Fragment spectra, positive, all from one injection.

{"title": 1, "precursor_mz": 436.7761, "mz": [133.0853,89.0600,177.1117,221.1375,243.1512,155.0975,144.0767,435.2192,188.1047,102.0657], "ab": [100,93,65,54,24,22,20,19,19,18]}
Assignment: Fragments with one fitting formula: 102.0657 C3H8N3O+, 89.0600 C4H9O2+. Retention time: 199 s.

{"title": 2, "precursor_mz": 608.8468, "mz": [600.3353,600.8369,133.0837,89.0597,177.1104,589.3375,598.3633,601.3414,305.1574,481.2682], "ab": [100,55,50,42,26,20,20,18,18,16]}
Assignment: Fragments with one fitting formula: 89.0597 C4H9O2+. Retention time: 200 s.

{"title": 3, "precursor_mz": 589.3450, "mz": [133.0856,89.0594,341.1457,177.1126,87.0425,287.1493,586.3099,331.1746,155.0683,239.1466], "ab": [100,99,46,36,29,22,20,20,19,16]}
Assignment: Ion formula C26H53O14+; adduct and structure open. A better scan would help confirm this. Retention time: 201 s.

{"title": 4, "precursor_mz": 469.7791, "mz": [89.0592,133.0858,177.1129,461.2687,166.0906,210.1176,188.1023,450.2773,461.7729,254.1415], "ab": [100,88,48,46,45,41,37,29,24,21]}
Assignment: Fragments with one fitting formula: 133.0858 C6H13O3+, 89.0592 C4H9O2+. Retention time: 202 s.

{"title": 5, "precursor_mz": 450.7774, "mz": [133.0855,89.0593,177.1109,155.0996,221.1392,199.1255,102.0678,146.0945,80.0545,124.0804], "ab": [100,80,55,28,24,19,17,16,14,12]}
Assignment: Fragments with one fitting formula: 133.0855 C6H13O3+, 89.0593 C4H9O2+. Retention time: 202 s.

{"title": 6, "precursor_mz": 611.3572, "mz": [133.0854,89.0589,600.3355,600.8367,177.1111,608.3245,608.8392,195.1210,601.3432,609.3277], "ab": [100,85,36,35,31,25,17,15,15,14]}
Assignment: Ion formula probably C34H52NaO8+. A better scan would help confirm this. Retention time: 202 s.

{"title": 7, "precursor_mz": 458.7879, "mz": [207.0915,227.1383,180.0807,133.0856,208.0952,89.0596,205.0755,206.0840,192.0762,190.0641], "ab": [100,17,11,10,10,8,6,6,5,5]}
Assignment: Fragments with one fitting formula: 133.0856 C6H13O3+, 89.0596 C4H9O2+. Retention time: 203 s.

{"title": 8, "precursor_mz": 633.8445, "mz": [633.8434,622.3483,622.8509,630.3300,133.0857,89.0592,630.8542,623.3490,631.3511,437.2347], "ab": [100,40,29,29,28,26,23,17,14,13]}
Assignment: Fragments with one fitting formula: 133.0857 C6H13O3+, 89.0592 C4H9O2+. Retention time: 203 s.

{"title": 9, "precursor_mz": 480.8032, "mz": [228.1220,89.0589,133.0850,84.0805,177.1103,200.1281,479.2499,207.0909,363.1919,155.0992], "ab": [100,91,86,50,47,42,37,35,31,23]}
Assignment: Fragments with one fitting formula: 89.0589 C4H9O2+, 84.0805 C5H10N+. Retention time: 204 s.

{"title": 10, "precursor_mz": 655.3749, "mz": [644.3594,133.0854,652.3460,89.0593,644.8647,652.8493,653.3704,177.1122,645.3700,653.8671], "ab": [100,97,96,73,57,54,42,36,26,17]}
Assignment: Ion formula probably C40H51N2O6+. The call may need more than this one scan. Retention time: 204 s.

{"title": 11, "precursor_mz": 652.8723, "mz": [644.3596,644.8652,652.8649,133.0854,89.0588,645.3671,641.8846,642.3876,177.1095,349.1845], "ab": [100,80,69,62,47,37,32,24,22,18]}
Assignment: Fragments with one fitting formula: 89.0588 C4H9O2+. Retention time: 204 s.

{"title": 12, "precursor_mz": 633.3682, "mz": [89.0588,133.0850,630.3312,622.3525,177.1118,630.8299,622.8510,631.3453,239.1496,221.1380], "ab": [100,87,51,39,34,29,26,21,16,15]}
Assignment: Ion formula probably C28H57O15+. A better scan would help confirm this. Retention time: 204 s.

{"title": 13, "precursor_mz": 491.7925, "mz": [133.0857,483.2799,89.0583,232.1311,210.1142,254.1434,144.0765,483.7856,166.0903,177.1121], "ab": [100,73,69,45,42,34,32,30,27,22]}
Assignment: Fragments with one fitting formula: 144.0765 C5H10N3O2+, 133.0857 C6H13O3+. Retention time: 204 s.

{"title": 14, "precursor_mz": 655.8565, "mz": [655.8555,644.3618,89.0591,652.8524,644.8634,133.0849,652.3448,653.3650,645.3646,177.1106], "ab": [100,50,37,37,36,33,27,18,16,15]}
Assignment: Fragments with one fitting formula: 89.0591 C4H9O2+. Retention time: 205 s.

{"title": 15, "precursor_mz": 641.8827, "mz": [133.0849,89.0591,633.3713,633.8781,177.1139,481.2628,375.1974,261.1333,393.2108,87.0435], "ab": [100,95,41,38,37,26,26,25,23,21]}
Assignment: Fragments with one fitting formula: 89.0591 C4H9O2+, 87.0435 C4H7O2+. Retention time: 205 s.

{"title": 16, "precursor_mz": 486.2237, "mz": [349.1382,350.1412,345.1458,138.0918,182.0811,486.2251,346.1494,168.0649,289.1198,199.1232], "ab": [100,30,30,24,19,17,12,11,9,6], "label": ["C17H21N2O6+ loss of C8H11NO","","","C8H12NO+","C9H12NO3+","C25H32N3O7+ (precursor)","","C8H10NO3+","","C13H15N2+"]}
Assignment: Ion formula probably C25H32N3O7+. A better scan would help confirm this. Retention time: 206 s.

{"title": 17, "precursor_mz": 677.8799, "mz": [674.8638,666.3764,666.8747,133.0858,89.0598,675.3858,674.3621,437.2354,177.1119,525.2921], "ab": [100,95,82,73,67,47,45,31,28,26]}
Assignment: Fragments with one fitting formula: 133.0858 C6H13O3+, 89.0598 C4H9O2+. Retention time: 206 s.

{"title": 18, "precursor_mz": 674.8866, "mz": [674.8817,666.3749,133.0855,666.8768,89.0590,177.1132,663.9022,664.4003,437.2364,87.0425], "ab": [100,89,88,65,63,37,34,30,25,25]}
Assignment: Fragments with one fitting formula: 133.0855 C6H13O3+, 89.0590 C4H9O2+. Retention time: 207 s.

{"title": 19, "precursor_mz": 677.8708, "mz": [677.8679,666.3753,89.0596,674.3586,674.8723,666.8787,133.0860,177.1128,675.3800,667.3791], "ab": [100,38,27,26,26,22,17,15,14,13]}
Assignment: Fragments with one fitting formula: 133.0860 C6H13O3+, 89.0596 C4H9O2+. Retention time: 207 s.

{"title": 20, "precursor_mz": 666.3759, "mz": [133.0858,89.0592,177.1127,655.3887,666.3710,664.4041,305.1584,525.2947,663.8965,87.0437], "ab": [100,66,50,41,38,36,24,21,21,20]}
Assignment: Fragments with one fitting formula: 133.0858 C6H13O3+, 89.0592 C4H9O2+, 87.0437 C4H7O2+. Retention time: 207 s.

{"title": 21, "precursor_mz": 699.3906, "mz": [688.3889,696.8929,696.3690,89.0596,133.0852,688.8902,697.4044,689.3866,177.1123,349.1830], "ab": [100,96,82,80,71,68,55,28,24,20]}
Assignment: Fragments with one fitting formula: 89.0596 C4H9O2+. Retention time: 208 s.

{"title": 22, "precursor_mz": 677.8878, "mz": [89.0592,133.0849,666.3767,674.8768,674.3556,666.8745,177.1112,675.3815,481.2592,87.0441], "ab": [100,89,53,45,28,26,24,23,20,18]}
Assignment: Fragments with one fitting formula: 89.0592 C4H9O2+, 87.0441 C4H7O2+. Retention time: 208 s.

{"title": 23, "precursor_mz": 677.3966, "mz": [133.0850,89.0597,177.1122,666.3766,674.3547,674.8625,675.3861,87.0438,666.8765,393.2119], "ab": [100,88,41,41,27,23,20,17,17,14], "label": ["C6H13O3+","C4H9O2+","C8H17O4+","","","","","C4H7O2+","",""]}
Assignment: Ion formula probably C30H61O16+. A better scan would help confirm this. Retention time: 209 s.

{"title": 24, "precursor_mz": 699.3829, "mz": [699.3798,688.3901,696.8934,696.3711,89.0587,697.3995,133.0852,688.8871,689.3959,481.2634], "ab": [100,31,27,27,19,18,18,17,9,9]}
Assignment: Fragments with one fitting formula: 89.0587 C4H9O2+. Retention time: 209 s.

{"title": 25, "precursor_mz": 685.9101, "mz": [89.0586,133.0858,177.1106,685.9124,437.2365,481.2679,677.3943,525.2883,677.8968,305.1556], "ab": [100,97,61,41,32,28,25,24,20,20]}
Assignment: Fragments with one fitting formula: 133.0858 C6H13O3+. Retention time: 209 s.

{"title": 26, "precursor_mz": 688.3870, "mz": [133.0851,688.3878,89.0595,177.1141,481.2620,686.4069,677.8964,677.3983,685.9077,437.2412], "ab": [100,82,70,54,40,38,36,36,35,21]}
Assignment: Fragments with one fitting formula: 89.0595 C4H9O2+. Retention time: 210 s.

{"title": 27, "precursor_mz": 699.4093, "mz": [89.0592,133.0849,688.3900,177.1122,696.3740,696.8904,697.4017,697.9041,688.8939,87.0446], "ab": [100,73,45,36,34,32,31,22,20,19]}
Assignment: Fragments with one fitting formula: 89.0592 C4H9O2+, 87.0446 C4H7O2+. Retention time: 210 s.

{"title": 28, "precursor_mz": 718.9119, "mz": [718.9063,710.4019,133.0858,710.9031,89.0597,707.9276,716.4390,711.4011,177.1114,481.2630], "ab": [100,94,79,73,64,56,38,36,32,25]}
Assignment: Fragments with one fitting formula: 133.0858 C6H13O3+, 89.0597 C4H9O2+. Retention time: 210 s.

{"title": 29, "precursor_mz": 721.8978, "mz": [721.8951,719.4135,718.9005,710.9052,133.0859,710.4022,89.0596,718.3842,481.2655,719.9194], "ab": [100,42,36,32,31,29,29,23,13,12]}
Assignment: Fragments with one fitting formula: 133.0859 C6H13O3+, 89.0596 C4H9O2+. Retention time: 210 s.

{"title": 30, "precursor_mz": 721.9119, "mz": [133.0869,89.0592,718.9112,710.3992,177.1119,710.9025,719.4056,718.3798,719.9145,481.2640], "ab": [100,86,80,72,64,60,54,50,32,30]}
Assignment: Fragments with one fitting formula: 89.0592 C4H9O2+. Retention time: 211 s.

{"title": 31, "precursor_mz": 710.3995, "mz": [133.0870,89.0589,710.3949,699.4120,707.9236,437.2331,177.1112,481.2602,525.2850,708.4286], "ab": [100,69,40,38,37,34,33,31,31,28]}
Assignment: Fragments with one fitting formula: 89.0589 C4H9O2+. Retention time: 211 s.

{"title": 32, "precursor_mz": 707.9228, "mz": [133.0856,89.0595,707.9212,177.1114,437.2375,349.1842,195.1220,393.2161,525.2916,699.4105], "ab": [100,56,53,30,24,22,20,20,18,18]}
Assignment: Fragments with one fitting formula: 133.0856 C6H13O3+, 89.0595 C4H9O2+. Retention time: 211 s.

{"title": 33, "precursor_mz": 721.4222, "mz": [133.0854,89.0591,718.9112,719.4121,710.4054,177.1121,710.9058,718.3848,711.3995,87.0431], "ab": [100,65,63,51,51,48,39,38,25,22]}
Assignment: Fragments with one fitting formula: 89.0591 C4H9O2+, 87.0431 C4H7O2+. Retention time: 212 s.

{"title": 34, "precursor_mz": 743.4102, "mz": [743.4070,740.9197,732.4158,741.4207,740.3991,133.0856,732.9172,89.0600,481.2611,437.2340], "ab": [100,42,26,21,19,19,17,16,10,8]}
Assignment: Fragments with one fitting formula: 133.0856 C6H13O3+, 89.0600 C4H9O2+. Retention time: 212 s.

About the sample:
Sample origin: Homo sapiens
Instrument: maXis
Study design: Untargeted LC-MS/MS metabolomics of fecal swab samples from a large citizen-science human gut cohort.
Material: feces
Extract: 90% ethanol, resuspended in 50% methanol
Clinical group: healthy
Study: AmericanGut3K dataset
Keywords: Fecal
MassIVE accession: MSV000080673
